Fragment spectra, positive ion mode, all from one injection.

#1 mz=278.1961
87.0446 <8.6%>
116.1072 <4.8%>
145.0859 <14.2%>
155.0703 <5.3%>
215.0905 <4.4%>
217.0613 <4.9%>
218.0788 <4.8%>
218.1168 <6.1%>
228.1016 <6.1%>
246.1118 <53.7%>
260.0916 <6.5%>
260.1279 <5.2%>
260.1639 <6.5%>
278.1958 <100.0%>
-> Fragments with one fitting formula: 145.0859 C7H13O3+, 116.1072 C6H14NO+, 87.0446 C4H7O2+. Formula: undetermined. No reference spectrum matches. Retention time: 4.3 min.

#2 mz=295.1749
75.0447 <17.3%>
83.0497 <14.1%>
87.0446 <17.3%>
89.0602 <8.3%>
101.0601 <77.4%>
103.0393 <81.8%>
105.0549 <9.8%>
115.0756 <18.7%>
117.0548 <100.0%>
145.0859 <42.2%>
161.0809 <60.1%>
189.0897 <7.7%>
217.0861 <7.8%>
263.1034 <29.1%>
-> Ion formula probably C13H27O7+. Retention time: 4.3 min.
Annotated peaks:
161.0809 C7H13O4+
145.0859 C7H13O3+
117.0548 C5H9O3+
115.0756 C6H11O2+
105.0549 C4H9O3+
103.0393 C4H7O3+
101.0601 C5H9O2+
89.0602 C4H9O2+
87.0446 C4H7O2+
83.0497 C5H7O+
75.0447 C3H7O2+

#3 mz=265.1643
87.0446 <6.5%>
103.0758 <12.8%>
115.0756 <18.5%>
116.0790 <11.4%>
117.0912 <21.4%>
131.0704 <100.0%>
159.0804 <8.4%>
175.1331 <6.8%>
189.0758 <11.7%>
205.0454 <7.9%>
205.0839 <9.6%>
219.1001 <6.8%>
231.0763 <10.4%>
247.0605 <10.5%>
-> Ion C12H25O6+, likely [M+H]+ of C12H24O6; structure open. Retention time: 4.3 min.
Ranked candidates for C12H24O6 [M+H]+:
2-[2-(2-hydroxypropoxy)propoxy]propyl 2-hydroxypropanoate, CC(O)COC(C)COC(C)COC(=O)C(C)O: 0.10
CC(O)COC(C)COC(C)COC(C)C(=O)O (in silico): 0.05
not listed: 0.85
Annotated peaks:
175.1331 C9H19O3+
131.0704 C6H11O3+
117.0912 C6H13O2+
115.0756 C6H11O2+
103.0758 C5H11O2+
87.0446 C4H7O2+

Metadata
Source given for the study: environmental samples
Instrument: Q Exactive
Preparation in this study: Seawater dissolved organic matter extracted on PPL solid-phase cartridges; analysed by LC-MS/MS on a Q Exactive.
Extract: PPL solid phase extraction
Setting: coastal survey (MBHUI)
Material: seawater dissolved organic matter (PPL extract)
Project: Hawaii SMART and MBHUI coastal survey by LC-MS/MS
Tags: DOM, Hawaii, Non-targeted LC-MS/MS
Accession: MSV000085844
